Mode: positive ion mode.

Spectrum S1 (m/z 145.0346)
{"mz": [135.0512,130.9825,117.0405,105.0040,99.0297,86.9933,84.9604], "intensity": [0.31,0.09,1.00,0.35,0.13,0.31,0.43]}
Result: Losses from the precursor: CO to 117.0405, CH2O2 to 99.0297. Eluted at 0.5 min.

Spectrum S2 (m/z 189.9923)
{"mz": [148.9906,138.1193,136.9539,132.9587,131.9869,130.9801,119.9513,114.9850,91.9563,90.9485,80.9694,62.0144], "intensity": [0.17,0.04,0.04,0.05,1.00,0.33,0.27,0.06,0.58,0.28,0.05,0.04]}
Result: Likely inorganic or metal-containing ion. Eluted at 2.1 min.

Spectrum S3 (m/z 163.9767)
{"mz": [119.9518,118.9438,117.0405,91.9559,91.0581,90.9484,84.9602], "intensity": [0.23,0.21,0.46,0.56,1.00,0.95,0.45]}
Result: Likely inorganic or metal-containing ion. Eluted at 2.2 min.

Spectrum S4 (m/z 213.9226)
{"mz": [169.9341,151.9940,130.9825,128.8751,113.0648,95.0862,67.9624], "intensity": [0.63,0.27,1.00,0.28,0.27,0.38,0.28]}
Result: Likely inorganic or metal-containing ion. Eluted at 3.2 min.

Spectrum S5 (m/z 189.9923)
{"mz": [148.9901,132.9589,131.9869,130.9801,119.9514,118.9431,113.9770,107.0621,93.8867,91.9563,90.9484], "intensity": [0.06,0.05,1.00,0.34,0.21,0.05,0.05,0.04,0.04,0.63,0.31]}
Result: Likely inorganic or metal-containing ion. Eluted at 3.2 min.

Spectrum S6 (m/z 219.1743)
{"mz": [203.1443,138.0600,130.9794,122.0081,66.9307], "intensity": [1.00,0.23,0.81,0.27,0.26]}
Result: Tentative composition C15H23O+. A better scan would help confirm this. Some main peaks are unassigned, so the spectrum may be mixed. Eluted at 3.6 min.

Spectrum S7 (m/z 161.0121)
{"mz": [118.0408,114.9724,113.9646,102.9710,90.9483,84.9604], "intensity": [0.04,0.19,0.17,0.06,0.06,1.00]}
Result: Likely inorganic or metal-containing ion. Eluted at 3.9 min.

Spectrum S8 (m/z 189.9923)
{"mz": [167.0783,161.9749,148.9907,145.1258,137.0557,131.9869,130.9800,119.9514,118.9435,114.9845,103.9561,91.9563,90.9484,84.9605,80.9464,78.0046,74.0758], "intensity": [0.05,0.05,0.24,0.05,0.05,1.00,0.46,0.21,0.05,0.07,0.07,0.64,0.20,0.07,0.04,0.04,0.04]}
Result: Likely inorganic or metal-containing ion. Eluted at 3.9 min.

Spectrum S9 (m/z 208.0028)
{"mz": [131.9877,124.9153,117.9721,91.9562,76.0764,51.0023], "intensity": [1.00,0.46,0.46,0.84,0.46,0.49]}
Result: Likely inorganic or metal-containing ion. Eluted at 3.9 min.

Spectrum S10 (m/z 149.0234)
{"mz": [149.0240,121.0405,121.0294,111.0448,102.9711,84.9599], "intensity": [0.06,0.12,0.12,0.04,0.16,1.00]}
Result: Likely inorganic or metal-containing ion. Eluted at 4.0 min.

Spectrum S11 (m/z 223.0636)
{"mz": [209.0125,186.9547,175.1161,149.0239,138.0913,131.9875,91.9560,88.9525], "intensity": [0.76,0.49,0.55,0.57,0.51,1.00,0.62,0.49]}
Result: Likely iron adduct ion: FeC8H15N4+. Eluted at 4.4 min.

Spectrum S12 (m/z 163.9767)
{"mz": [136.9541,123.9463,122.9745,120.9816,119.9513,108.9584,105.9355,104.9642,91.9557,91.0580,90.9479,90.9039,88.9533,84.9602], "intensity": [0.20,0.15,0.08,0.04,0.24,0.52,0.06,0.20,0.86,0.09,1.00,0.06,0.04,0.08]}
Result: Likely inorganic or metal-containing ion. Eluted at 4.6 min.

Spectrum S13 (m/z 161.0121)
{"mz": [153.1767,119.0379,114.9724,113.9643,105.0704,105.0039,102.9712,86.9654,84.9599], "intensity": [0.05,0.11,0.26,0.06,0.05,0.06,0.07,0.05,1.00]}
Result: Likely inorganic or metal-containing ion. Eluted at 4.7 min.

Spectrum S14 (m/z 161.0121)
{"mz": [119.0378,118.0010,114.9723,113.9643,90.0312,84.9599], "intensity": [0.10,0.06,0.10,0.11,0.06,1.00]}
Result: Likely inorganic or metal-containing ion. Eluted at 5.8 min.

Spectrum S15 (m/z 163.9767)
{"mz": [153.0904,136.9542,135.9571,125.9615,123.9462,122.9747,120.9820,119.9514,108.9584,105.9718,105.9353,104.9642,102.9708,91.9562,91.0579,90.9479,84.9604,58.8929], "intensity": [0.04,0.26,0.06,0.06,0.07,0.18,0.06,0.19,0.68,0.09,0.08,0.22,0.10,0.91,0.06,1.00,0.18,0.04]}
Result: Likely inorganic or metal-containing ion. Eluted at 6.2 min.

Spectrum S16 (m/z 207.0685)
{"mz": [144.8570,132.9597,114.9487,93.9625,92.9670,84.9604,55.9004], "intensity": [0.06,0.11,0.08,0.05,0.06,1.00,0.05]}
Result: Likely inorganic or metal-containing ion. Eluted at 8.3 min.

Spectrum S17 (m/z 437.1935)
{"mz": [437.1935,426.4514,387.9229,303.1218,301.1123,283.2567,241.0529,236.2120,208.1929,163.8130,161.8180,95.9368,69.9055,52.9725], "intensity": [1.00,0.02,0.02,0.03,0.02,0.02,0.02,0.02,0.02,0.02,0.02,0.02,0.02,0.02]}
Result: Tentative composition C24H30NaO6+. Eluted at 9.5 min.

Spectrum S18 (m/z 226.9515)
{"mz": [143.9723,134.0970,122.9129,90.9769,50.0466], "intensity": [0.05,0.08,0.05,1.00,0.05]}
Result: Likely inorganic or metal-containing ion. Eluted at 9.6 min.

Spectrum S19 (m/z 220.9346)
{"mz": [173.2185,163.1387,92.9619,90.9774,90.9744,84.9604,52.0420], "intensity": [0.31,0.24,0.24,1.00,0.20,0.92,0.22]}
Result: Likely inorganic or metal-containing ion. Eluted at 9.7 min.

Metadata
Acquired on: Thermo Fusion
Run type: blank
Study: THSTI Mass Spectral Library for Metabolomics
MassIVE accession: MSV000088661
